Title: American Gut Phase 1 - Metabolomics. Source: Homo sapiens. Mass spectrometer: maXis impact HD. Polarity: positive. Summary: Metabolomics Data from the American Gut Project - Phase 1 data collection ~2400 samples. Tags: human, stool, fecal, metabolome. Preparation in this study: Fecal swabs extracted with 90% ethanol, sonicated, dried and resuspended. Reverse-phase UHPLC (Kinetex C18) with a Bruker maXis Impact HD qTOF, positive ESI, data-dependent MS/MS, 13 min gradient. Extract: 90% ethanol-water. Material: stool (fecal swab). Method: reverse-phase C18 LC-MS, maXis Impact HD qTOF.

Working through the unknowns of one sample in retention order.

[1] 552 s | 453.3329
98.9819:37,
115.0756:4,
123.1125:4,
135.1153:3 [C10H15+],
149.1316:4 [C11H17+],
177.1056:4,
187.0361:50 [C11H7O3+],
188.0347:5,
205.0458:5,
217.1927:3 [C16H25+],
267.1721:3 [C19H23O+],
298.1962:3,
365.9015:3,
393.2234:3,
402.0451:6,
453.3333:100 [C30H45O3+ precursor]
Composition C30H45O3+; not identified further. This scan alone may not settle the call.

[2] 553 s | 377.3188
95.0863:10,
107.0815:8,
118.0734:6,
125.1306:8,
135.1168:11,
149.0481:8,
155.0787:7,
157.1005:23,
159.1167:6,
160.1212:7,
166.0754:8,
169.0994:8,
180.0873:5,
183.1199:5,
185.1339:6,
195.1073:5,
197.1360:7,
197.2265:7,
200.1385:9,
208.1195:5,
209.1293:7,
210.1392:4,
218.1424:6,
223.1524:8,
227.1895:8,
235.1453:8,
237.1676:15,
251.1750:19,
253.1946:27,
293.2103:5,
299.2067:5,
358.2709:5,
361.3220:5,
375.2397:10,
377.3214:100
Small ions: 169.0994 C13H13+, 157.1005 C12H13+, 125.1306 C9H17+. No confident formula. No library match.

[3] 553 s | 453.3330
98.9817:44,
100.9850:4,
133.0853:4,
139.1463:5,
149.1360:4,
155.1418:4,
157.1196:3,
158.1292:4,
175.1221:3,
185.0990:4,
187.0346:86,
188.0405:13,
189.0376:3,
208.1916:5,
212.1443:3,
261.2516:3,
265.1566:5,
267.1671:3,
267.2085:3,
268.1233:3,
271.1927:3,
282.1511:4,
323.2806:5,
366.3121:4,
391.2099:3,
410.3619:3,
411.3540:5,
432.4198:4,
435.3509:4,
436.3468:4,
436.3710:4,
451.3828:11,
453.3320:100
Composition C30H45O3+; not identified further. This scan alone may not settle the call. Some main peaks are unassigned, so the spectrum may be mixed.

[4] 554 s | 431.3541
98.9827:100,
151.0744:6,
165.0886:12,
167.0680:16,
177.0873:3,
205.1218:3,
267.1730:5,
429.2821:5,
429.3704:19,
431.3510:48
Best ion formula, uncertain: C28H47O3+. This scan alone may not settle the call. Some main peaks are unassigned, so the spectrum may be mixed.

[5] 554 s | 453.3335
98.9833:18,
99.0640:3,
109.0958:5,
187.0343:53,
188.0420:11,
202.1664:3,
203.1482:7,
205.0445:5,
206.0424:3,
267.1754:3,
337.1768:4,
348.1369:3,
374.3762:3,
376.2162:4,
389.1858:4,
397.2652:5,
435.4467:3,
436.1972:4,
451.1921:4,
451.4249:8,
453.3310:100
Composition C30H45O3+; not identified further. This scan alone may not settle the call.

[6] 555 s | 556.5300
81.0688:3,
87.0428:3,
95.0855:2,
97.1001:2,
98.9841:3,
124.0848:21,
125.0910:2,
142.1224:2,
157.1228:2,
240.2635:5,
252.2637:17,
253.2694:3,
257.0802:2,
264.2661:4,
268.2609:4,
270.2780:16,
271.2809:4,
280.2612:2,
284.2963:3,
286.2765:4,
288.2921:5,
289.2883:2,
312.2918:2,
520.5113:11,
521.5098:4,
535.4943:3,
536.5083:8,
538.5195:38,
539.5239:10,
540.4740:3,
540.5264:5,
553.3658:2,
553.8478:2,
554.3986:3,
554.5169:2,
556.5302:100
Small ions: 95.0855 C7H11+, 87.0428 C4H7O2+, 81.0688 C6H9+. No confident formula. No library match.

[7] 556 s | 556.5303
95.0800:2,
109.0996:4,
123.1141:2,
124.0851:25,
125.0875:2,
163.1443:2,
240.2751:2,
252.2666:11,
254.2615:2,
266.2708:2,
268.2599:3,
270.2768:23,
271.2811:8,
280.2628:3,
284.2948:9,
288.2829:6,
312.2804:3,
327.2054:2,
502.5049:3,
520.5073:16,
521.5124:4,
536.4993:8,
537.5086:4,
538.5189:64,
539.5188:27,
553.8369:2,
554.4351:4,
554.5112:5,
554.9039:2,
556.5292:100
Mass differences fit H2O to 538.5189, 2 H2O to 520.5073. Small ions: 124.0851 C6H10N3+, 109.0996 C8H13+. No confident formula. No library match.

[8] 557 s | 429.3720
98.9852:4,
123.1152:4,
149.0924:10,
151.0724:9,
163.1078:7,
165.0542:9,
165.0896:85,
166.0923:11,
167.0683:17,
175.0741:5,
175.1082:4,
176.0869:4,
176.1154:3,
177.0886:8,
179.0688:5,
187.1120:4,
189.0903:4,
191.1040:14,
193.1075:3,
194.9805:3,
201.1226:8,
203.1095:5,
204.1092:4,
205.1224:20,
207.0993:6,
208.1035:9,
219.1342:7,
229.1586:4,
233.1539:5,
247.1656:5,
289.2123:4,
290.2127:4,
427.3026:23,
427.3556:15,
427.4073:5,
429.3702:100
Composition C29H49O2+; not identified further.

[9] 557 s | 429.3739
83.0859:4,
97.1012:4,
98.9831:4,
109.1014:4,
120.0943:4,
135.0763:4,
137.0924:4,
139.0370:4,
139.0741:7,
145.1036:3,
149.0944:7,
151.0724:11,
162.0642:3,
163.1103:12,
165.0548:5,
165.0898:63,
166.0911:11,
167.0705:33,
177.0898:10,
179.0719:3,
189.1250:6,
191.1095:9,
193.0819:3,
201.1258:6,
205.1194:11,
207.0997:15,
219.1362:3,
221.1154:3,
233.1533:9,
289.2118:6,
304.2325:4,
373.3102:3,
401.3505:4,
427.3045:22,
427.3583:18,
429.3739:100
Small ions: 97.1012 C7H13+, 83.0859 C6H11+. No confident formula. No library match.

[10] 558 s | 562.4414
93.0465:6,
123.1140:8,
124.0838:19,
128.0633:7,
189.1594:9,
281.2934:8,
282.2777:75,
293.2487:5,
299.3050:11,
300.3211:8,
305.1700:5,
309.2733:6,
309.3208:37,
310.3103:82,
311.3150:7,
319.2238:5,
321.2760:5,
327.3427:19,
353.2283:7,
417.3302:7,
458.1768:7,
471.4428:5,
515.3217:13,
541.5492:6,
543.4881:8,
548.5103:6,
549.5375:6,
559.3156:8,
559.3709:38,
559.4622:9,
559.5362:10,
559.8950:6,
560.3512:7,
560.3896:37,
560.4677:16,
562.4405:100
Composition C32H61NNaO5+; not identified further. This ion alone may not settle the call.

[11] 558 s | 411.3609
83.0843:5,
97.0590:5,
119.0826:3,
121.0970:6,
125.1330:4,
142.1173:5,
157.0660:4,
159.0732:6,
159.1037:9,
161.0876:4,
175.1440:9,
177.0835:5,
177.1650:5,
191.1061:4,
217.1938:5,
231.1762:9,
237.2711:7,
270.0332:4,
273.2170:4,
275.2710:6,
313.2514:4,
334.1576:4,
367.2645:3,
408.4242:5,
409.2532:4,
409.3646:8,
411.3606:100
Best ion formula, uncertain: C29H47O+. This scan alone may not settle the call.

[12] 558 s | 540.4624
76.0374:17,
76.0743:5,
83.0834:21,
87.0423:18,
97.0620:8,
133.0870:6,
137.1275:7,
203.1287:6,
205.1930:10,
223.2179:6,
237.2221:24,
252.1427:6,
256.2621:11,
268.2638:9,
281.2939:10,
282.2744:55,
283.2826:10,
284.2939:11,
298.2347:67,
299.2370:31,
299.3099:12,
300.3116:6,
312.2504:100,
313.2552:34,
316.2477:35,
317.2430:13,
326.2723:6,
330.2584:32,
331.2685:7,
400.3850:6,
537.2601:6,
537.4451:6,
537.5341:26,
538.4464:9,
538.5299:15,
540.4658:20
Composition C32H62NO5+; not identified further. This scan alone may not settle the call.

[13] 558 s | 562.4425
81.0689:14 [C6H9+],
108.0859:6,
124.0499:5,
124.0833:12,
125.0888:6,
127.0732:8 [C7H11O2+],
128.0639:5,
135.1126:5,
137.1225:5,
170.1977:5,
173.1380:6,
185.1125:6 [C8H18NaO3+],
247.2501:6,
281.2914:20,
282.2780:39 [C18H36NO+],
293.1845:5,
293.2423:6 [C17H34NaO2+],
294.2587:5,
300.3112:5,
307.2453:5 [C16H35O5+],
309.1956:6,
309.3264:7,
310.3076:71 [C20H40NO+],
311.3132:6,
327.3338:15,
418.3801:6,
515.3303:5,
523.5273:5,
541.5310:9,
559.3903:36,
559.4503:10,
559.5334:6,
560.2788:8,
560.3878:11,
560.4647:5,
562.4412:100 [C32H61NNaO5+ precursor]
Likely formula C32H61NO5 ([M+Na]+, ion C32H61NNaO5+). This ion alone may not settle the call.

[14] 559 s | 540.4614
76.0378:15 [C2H6NO2+],
77.0364:6,
98.9841:17,
111.0785:7 [C7H11O+],
111.1164:11 [C8H15+],
123.1157:9 [C9H15+],
125.1297:7,
135.1217:10,
219.2074:7 [C16H27+],
223.2027:18 [C15H27O+],
237.2222:11,
251.2394:8,
255.2240:7,
256.2473:7,
267.2505:9,
268.2636:12,
281.2908:12,
282.2781:71 [C18H36NO+],
283.2849:22,
298.2346:100 [C17H32NO3+],
299.2378:17,
299.3195:9,
300.3286:7,
312.2513:92 [C18H34NO3+],
313.1939:8,
313.2556:11,
316.2454:23 [C17H34NO4+],
326.2718:15,
327.2740:10,
330.2664:19,
497.3708:7,
537.2491:9,
537.5375:40,
538.4565:9,
538.5372:27,
540.4650:30
Best ion formula, uncertain: C32H62NO5+.

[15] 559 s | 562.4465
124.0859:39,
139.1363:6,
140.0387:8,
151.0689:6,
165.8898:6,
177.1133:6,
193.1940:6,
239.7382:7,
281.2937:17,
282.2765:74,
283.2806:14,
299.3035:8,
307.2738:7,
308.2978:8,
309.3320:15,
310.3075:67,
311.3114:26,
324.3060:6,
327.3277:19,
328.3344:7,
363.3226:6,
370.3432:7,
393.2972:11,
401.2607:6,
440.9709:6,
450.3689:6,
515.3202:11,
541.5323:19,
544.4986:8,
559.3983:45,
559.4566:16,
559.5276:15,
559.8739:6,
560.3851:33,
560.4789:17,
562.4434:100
Best ion formula, uncertain: C32H61NNaO5+. This ion alone may not settle the call.

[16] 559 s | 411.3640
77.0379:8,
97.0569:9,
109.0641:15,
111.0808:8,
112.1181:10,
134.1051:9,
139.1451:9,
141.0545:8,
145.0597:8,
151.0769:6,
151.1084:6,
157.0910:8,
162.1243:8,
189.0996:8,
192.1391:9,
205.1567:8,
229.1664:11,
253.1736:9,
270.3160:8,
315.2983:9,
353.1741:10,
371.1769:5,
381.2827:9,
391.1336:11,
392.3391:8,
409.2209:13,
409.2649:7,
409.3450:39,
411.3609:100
Best ion formula, uncertain: C29H47O+. This scan alone may not settle the call.
